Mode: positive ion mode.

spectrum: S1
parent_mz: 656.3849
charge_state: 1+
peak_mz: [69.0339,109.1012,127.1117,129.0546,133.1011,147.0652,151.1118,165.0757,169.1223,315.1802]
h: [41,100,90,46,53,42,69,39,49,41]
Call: Ion formula probably C30H58NO14+. Retention 5.6 min.
Annotated peaks: 315.1802 = C16H27O6+; 169.1223 = C10H17O2+; 165.0757 = C6H13O5+; 151.1118 = C10H15O+; 147.0652 = C6H11O4+; 129.0546 = C6H9O3+; 127.1117 = C8H15O+; 109.1012 = C8H13+; 69.0339 = C4H5O+

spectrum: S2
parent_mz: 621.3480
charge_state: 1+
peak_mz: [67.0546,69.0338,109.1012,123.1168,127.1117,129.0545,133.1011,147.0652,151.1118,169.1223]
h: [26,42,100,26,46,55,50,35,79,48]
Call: Ion formula probably C30H53O13+. Retention 5.6 min.
Annotated peaks: 169.1223 = C10H17O2+; 151.1118 = C10H15O+; 147.0652 = C6H11O4+; 129.0545 = C6H9O3+; 127.1117 = C8H15O+; 123.1168 = C9H15+; 109.1012 = C8H13+; 69.0338 = C4H5O+; 67.0546 = C5H7+

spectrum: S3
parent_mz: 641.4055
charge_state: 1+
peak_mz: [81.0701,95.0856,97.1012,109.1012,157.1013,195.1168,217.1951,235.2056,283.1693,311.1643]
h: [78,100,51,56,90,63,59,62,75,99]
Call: Ion formula probably C38H57O8+. Retention 5.6 min.
Annotated peaks: 311.1643 = C20H23O3+; 283.1693 = C19H23O2+; 235.2056 = C16H27O+; 217.1951 = C16H25+; 195.1168 = C15H15+; 157.1013 = C12H13+; 109.1012 = C8H13+; 97.1012 = C7H13+; 95.0856 = C7H11+; 81.0701 = C6H9+

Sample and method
Source given for the study: environmental samples
MS platform: Q Exactive
Study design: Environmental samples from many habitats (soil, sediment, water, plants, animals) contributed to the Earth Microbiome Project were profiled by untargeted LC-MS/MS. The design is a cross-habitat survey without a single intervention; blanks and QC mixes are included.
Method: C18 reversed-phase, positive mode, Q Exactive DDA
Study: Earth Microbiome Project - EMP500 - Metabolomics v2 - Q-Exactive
